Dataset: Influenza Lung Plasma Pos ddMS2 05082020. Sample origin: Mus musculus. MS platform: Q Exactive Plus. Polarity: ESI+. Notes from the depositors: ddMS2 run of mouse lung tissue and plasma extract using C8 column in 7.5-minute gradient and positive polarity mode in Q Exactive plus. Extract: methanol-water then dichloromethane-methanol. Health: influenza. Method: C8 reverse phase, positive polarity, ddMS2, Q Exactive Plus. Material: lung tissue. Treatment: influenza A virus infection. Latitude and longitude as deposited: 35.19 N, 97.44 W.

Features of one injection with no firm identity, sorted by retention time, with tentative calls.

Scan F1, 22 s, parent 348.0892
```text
62.982, 0.07
86.097, 0.02
97.029, 0.08 = C5H5O2+
104.108, 0.07 = C5H14NO+
136.062, 1.00 = C4H10NO4+
152.057, 0.06 = C4H10NO5+ (loss of C7H9NaO5)
158.964, 0.05
164.930, 0.34
168.964, 0.05
169.986, 0.17
200.976, 0.05
211.059, 0.03
214.006, 0.07
260.076, 0.03
272.076, 0.03
280.091, 0.04
311.927, 0.11
312.070, 0.04
330.080, 0.55 = C11H17NNaO9+ (loss of H2O)
348.093, 0.75 = C11H19NNaO10+ precursor
```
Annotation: [M+Na]+ of C11H19NO10, probably N-Glycolylneuraminic acid, O=C(CO)NC1C(O)CC(O)(C(=O)O)OC1C(O)C(O)CO. Likely class: Organooxygen compounds.
Structure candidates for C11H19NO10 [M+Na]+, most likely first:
- N-Glycolylneuraminic acid, O=C(CO)NC1C(O)CC(O)(C(=O)O)OC1C(O)C(O)CO: 0.82
- not listed: 0.18

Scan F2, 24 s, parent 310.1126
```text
60.045, 0.22 = C2H6NO+
68.050, 0.15 = C4H6N+
70.066, 0.37 = C4H8N+
76.022, 0.17
78.018, 0.43 = CH4NO3+
84.045, 0.50 = C4H6NO+
84.081, 0.14 = C5H10N+
112.040, 0.14 = C5H6NO2+ (loss of C6H14O7)
121.029, 0.71 = C7H5O2+ (loss of C4H15NO7)
126.056, 0.15 = C6H8NO2+ (loss of C5H12O7)
130.050, 0.28 = C5H8NO3+ (loss of C6H12O6)
151.039, 0.15 = C8H7O3+ (loss of C3H13NO6)
154.050, 0.12 = C7H8NO3+ (loss of C4H12O6)
164.018, 0.13
167.034, 0.35 = C8H7O4+ (loss of C3H13NO5)
179.035, 0.16 = C9H7O4+ (loss of C2H13NO5)
181.043, 0.21
196.060, 0.14
197.045, 0.25 = C9H9O5+ (loss of C2H11NO4)
232.082, 0.16 = C9H14NO6+ (loss of C2H6O3)
274.092, 1.00 = C11H16NO7+ (loss of 2 H2O)
292.102, 0.28 = C11H18NO8+ (loss of H2O)
```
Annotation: [M+H]+ of C11H19NO9; best candidate, uncertain: N-acetylneuraminate, CC(=O)NC1C(O)CC(O)(C(=O)O)OC1C(O)C(O)CO. Likely class: Organooxygen compounds.
Structure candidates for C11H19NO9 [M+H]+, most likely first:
- N-acetylneuraminate, CC(=O)NC1C(O)CC(O)(C(=O)O)OC1C(O)C(O)CO: 0.67
- Aceneuramic acid, CC(=O)NC(C(O)CC(=O)C(=O)O)C(O)C(O)C(O)CO: 0.06
- not listed: 0.27

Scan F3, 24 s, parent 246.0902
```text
58.066, 0.03
60.082, 0.46 = C3H10N+ (loss of C6H6N2O3S)
67.042, 0.75
84.081, 0.05 = C5H10N+ (loss of C4H6N2O3S)
98.006, 0.11 = C4H4NS+ (loss of C5H12N2O3)
100.076, 0.05 = C5H10NO+ (loss of C4H6N2O2S)
112.051, 0.03
125.017, 0.78 = C5H5N2S+ (loss of C4H11NO3)
126.025, 0.06
143.028, 1.00 = C5H7N2OS+ (loss of C4H9NO2)
159.023, 0.03
184.091, 0.07 = C8H14N3S+ (loss of CH2O3)
185.960, 0.04
202.101, 0.92 = C8H16N3OS+ (loss of CO2)
246.091, 0.67 = C9H16N3O3S+ precursor
```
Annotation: [M]+ of C9H16N3O3S; a weak lead is C[N+](C)(C)C(Cc1cnc(SO)[nH]1)C(=O)O or something close to it. Likely class: Carboxylic acids and derivatives.
Structure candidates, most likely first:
- C[N+](C)(C)C(C(=O)[O-])C(O)c1c[nH]c(=S)[nH]1 as [M+H]+: 0.27
- C[N+](C)(C)C(Cc1cnc(SO)[nH]1)C(=O)O as [M]+: 0.21
- not listed: 0.52

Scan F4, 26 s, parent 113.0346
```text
67.055, 0.01
69.034, 0.01
70.029, 0.37 = C3H4NO+ (loss of HNCO)
95.024, 0.03 = C4H3N2O+ (loss of H2O)
96.009, 0.22 = C4H2NO2+ (loss of NH3)
98.985, 0.01
113.035, 1.00 = C4H5N2O2+ precursor
```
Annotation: [M+H]+ of C4H4N2O2, probably Uracil, O=c1cc[nH]c(=O)[nH]1. Likely class: Diazines.
Structure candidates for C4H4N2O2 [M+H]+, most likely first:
- Uracil, O=c1cc[nH]c(=O)[nH]1: 0.79
- not listed: 0.21

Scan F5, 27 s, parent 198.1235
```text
60.082, 0.27 = C3H10N+ protonated trimethylamine
68.050, 0.05 = C4H6N+ (loss of C5H10N2O2)
95.061, 1.00 = C5H7N2+ (loss of C4H9NO2)
100.113, 0.06 = C6H14N+ (loss of C3H2N2O2)
137.046, 0.02
154.134, 0.39 = C8H16N3+ (loss of CO2)
198.124, 0.14 = C9H16N3O2+ precursor
```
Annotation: [M+H]+ of C9H15N3O2, probably Hercynine, C[N+](C)(C)C(Cc1cnc[nH]1)C(=O)[O-]. Likely class: Carboxylic acids and derivatives.
Structure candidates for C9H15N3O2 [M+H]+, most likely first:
- Hercynine, C[N+](C)(C)C(Cc1cnc[nH]1)C(=O)[O-]: 0.71
- not listed: 0.29

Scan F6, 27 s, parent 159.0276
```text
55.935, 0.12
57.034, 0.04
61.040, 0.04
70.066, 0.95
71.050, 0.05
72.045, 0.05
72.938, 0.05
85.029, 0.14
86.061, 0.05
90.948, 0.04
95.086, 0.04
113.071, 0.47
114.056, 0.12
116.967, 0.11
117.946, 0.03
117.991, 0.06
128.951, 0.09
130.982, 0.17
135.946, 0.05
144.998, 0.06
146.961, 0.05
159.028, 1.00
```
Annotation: Likely inorganic or metal-containing ion. This scan alone may not settle the call.

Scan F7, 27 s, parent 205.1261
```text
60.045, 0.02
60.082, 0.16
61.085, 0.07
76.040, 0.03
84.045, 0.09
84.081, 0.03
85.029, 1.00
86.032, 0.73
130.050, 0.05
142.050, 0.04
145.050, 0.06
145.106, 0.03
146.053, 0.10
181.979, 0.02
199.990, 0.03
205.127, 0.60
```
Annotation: Ion formula C9H18NO4+; adduct and structure open. Likely class: Carboxylic acids and derivatives. What was isolated is the M+1 isotope of that ion.

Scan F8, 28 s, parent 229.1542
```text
58.066, 0.05 = C3H8N+ (loss of C8H13NO3)
60.082, 0.07 = C3H10N+ (loss of C8H11NO3)
68.050, 0.01
70.066, 0.31 = C4H8N+ (loss of C7H13NO3)
72.081, 0.02 = C4H10N+ (loss of C7H11NO3)
84.045, 0.02 = C4H6NO+ (loss of C7H15NO2)
84.081, 0.01 = C5H10N+ (loss of C6H11NO3)
86.097, 0.01 = C5H12N+ (loss of C6H9NO3)
112.051, 0.01
113.055, 0.01
114.055, 0.03 = C5H8NO2+ (loss of C6H13NO)
114.092, 0.02 = C6H12NO+ (loss of C5H9NO2)
116.071, 0.02 = C5H10NO2+ (loss of C6H11NO)
124.076, 0.02 = C7H10NO+ (loss of C4H11NO2)
142.087, 0.26 = C7H12NO2+ (loss of C4H9NO)
170.081, 0.02 = C8H12NO3+ (loss of C3H9N)
183.114, 0.02 = C9H15N2O2+ (loss of C2H6O)
187.917, 0.01
205.884, 0.02
211.054, 0.02
223.894, 0.03
229.155, 1.00 = C11H21N2O3+ precursor
```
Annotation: [M]+ of C11H21N2O3; best candidate, uncertain: Tmap, CC(C(=O)N1CCCC1C(=O)[O-])[N+](C)(C)C. Likely class: Carboxylic acids and derivatives.
Structure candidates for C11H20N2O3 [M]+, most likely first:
- Tmap, CC(C(=O)N1CCCC1C(=O)[O-])[N+](C)(C)C: 0.67
- not listed: 0.33
